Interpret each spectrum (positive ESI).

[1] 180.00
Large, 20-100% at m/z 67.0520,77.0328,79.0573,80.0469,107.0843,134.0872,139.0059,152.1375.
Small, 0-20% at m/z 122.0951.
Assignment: Reads as inorganic or metal-containing ion. A better scan would help confirm this. Observed at 662 s.

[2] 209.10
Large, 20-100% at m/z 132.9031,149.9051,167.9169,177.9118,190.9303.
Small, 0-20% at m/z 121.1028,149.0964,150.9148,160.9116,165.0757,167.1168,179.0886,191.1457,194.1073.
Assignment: Reads as inorganic or metal-containing ion. Observed at 663 s.

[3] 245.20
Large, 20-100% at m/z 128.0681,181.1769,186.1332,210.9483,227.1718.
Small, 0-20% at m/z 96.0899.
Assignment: Reads as inorganic or metal-containing ion. A better scan would help confirm this. Observed at 663 s.

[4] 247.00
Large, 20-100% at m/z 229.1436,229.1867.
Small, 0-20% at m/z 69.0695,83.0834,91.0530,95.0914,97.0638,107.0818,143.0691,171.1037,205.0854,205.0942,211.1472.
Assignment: Reads as inorganic or metal-containing ion. A better scan would help confirm this. Observed at 663 s.

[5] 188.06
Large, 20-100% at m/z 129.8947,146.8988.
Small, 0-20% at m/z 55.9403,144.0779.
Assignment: Reads as inorganic or metal-containing ion. A better scan would help confirm this. Observed at 663 s.

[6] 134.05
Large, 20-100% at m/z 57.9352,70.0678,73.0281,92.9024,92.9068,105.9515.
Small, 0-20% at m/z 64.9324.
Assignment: Reads as inorganic or metal-containing ion. A better scan would help confirm this. Observed at 664 s.

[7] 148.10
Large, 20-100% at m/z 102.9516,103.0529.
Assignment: Reads as inorganic or metal-containing ion. A better scan would help confirm this. Observed at 664 s.

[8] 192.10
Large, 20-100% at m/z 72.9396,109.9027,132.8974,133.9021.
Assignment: Reads as inorganic or metal-containing ion. A better scan would help confirm this. Observed at 664 s.

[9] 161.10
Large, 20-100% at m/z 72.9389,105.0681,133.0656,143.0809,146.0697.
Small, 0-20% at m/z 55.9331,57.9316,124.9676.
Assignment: Reads as inorganic or metal-containing ion. A better scan would help confirm this. Observed at 664 s.

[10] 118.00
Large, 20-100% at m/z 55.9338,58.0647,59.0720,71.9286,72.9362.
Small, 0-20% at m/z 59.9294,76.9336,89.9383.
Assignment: Reads as inorganic or metal-containing ion. Observed at 665 s.

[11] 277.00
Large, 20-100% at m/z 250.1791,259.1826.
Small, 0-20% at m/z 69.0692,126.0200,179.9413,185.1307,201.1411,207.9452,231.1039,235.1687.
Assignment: Reads as inorganic or metal-containing ion. A better scan would help confirm this. Observed at 665 s.

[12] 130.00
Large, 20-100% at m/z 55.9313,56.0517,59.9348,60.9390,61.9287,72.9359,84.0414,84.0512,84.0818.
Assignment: Reads as inorganic or metal-containing ion. A better scan would help confirm this. Observed at 665 s.

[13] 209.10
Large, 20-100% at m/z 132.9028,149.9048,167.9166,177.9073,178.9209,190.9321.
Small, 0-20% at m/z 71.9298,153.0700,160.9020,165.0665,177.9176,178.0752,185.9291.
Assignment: Reads as inorganic or metal-containing ion. Observed at 665 s.

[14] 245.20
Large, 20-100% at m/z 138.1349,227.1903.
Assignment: Reads as inorganic or metal-containing ion. A better scan would help confirm this. Observed at 665 s.

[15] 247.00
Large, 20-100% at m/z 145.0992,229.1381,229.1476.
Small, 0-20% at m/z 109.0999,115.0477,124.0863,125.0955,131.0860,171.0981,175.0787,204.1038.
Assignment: Reads as inorganic or metal-containing ion. A better scan would help confirm this. Observed at 665 s.

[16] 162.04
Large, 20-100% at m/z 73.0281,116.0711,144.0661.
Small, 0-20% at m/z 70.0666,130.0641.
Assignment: Fragments with one fitting formula: 73.0281 C3H5O2+. Observed at 666 s.

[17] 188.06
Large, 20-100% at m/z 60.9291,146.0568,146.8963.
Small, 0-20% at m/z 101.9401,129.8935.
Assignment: Reads as inorganic or metal-containing ion. A better scan would help confirm this. Observed at 666 s.

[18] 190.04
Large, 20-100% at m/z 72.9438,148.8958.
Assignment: Reads as inorganic or metal-containing ion. A better scan would help confirm this. Observed at 666 s.

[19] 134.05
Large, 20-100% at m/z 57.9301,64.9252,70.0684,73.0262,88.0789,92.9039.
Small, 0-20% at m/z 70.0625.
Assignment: Reads as inorganic or metal-containing ion. A better scan would help confirm this. Observed at 666 s.

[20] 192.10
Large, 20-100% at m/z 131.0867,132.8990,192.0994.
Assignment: Reads as inorganic or metal-containing ion. A better scan would help confirm this. Observed at 667 s.

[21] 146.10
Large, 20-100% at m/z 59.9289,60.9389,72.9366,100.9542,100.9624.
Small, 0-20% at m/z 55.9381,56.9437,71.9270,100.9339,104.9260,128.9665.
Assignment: Reads as inorganic or metal-containing ion. Observed at 667 s.

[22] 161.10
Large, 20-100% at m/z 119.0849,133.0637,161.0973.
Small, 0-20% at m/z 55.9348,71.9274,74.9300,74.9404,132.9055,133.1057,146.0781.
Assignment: Reads as inorganic or metal-containing ion. A better scan would help confirm this. Observed at 667 s.

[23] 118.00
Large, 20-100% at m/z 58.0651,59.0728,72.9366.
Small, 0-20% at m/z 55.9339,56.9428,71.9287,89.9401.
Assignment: Reads as inorganic or metal-containing ion. Observed at 667 s.

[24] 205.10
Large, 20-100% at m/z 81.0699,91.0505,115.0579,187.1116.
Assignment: Reads as inorganic or metal-containing ion. A better scan would help confirm this. Observed at 667 s.

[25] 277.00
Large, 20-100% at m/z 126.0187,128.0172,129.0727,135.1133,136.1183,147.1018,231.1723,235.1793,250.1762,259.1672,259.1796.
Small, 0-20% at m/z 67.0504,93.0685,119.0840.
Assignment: Reads as inorganic or metal-containing ion. A better scan would help confirm this. Observed at 667 s.

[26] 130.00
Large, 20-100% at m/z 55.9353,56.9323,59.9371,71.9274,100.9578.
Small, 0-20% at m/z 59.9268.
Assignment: Reads as inorganic or metal-containing ion. A better scan would help confirm this. Observed at 667 s.

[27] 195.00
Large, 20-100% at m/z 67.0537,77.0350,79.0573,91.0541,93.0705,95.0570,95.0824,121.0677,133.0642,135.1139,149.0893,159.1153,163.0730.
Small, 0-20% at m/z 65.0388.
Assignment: No confident match or formula. Observed at 668 s.

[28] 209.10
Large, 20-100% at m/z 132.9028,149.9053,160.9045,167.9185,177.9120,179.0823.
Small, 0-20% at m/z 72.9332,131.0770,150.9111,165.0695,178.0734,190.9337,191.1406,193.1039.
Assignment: Reads as inorganic or metal-containing ion. Observed at 668 s.

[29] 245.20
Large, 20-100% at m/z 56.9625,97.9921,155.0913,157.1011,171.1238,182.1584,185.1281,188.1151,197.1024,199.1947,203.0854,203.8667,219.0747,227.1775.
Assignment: Reads as inorganic or metal-containing ion. A better scan would help confirm this. Observed at 668 s.

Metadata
Organism: Mus musculus
Mass spectrometer: ABI Sciex 5600 TripleTOF
Study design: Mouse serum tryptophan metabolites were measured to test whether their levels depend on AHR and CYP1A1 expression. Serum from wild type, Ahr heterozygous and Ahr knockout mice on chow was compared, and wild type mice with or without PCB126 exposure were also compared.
Genotype: wild type
Material: serum
Treatment: none (chow diet)
Sample: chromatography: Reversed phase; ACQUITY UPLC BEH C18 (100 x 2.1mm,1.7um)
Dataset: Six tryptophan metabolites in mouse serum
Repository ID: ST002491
